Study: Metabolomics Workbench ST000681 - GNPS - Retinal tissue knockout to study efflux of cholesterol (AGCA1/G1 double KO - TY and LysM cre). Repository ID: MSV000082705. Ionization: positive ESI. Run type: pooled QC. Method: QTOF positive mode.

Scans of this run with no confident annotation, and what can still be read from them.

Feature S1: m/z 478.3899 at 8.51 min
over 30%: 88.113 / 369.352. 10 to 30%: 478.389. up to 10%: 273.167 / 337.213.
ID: Tentative composition C29H52NO4+.
Annotated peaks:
  m/z 88.113 C5H14N+
  m/z 369.352 C27H45+
  m/z 478.389 C29H52NO4+ (precursor)

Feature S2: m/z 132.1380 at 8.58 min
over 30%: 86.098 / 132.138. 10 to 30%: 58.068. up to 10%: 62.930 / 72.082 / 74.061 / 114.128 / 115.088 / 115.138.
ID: Ion formula C7H18NO+; adduct and structure open. A better scan would help confirm this.

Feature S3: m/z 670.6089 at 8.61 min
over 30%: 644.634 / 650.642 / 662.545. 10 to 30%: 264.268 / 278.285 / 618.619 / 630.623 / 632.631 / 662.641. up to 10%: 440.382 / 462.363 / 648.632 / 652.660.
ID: Ion formula C42H81NNaO3+; adduct and structure open. Another ion of the same compound would help confirm this. Much of the strong signal is not assigned to this ion.

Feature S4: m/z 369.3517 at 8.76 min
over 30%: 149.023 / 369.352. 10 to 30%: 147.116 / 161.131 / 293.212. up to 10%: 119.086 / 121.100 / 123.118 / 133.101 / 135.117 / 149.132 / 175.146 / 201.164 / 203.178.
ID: Ion formula C27H45+; adduct and structure open. A better scan would help confirm this. Much of the strong signal is not assigned to this ion.

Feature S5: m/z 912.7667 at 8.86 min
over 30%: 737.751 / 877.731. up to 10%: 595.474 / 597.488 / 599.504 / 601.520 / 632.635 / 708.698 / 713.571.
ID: Tentative composition C57H102NO7+.
Annotated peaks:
  m/z 595.474 C39H63O4+
  m/z 597.488 C39H65O4+
  m/z 599.504 C39H67O4+
  m/z 601.520 C39H69O4+
  m/z 632.635 C42H82NO2+
  m/z 713.571 C45H77O6+
  m/z 737.751 C52H97O+
  m/z 877.731 C57H97O6+ loss of H2O + NH3

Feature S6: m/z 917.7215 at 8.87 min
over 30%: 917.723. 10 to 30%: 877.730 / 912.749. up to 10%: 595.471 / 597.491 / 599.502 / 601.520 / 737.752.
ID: Ion formula C57H98NaO7+; adduct and structure open. Another ion of the same compound would help confirm this.

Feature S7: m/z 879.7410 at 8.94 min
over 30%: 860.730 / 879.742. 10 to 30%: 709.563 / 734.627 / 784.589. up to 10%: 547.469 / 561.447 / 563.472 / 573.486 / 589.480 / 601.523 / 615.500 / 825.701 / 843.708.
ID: Tentative composition C57H99O6+. A better scan would help confirm this.

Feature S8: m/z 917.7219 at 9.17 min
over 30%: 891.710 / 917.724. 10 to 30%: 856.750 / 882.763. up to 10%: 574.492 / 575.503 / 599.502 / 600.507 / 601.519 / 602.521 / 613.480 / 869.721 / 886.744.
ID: Ion formula C57H98NaO7+; adduct and structure open. Another ion of the same compound would help confirm this.

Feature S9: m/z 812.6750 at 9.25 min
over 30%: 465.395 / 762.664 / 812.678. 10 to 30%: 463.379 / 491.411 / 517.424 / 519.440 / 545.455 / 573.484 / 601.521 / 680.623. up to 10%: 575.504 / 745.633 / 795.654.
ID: Tentative composition C51H90NO6+.
Annotated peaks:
  m/z 463.379 C29H51O4+
  m/z 465.395 C29H53O4+
  m/z 517.424 C33H57O4+
  m/z 519.440 C33H59O4+
  m/z 545.455 C35H61O4+
  m/z 573.484 C37H65O4+
  m/z 575.504 C37H67O4+
  m/z 601.521 C39H69O4+
  m/z 680.623 C50H80+•
  m/z 745.633 C47H85O6+ loss of C4H5N
  m/z 762.664 C47H88NO6+ loss of C4H2
  m/z 812.678 C51H90NO6+ (precursor)

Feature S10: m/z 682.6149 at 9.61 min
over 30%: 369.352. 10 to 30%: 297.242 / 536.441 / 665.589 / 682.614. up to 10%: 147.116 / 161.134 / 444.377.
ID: Likely the lipid CE 18:2;O (C45H76O3, [M+NH4]+).
Annotated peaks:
  m/z 297.242 C18H33O3+
  m/z 369.352 C27H45+
  m/z 665.589 C45H77O3+ loss of NH3
  m/z 682.614 C45H80NO3+ (precursor)

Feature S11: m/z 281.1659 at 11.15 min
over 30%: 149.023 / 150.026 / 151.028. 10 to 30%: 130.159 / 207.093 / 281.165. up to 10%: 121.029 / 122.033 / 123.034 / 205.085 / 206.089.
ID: Tentative composition C16H23O4+. What was isolated is the M+2 isotope of that ion.

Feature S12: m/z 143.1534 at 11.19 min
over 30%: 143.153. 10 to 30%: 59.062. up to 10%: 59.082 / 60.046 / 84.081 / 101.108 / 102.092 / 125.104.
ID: Likely formula C8H18N2 ([M+H]+, ion C8H19N2+).

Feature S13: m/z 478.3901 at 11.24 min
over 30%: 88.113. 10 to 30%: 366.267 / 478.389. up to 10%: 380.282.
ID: Tentative composition C29H52NO4+. Likely class: Steroids and steroid derivatives.
Annotated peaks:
  m/z 88.113 C5H14N+
  m/z 478.389 C29H52NO4+ (precursor)

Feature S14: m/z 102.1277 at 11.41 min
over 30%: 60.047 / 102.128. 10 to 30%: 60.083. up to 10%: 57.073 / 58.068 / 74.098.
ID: Tentative composition C6H16N+.

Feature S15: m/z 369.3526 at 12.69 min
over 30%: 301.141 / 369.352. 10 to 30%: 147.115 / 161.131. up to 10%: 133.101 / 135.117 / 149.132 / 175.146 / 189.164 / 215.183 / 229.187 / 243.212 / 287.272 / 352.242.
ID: Ion formula C27H45+; adduct and structure open. A better scan would help confirm this.
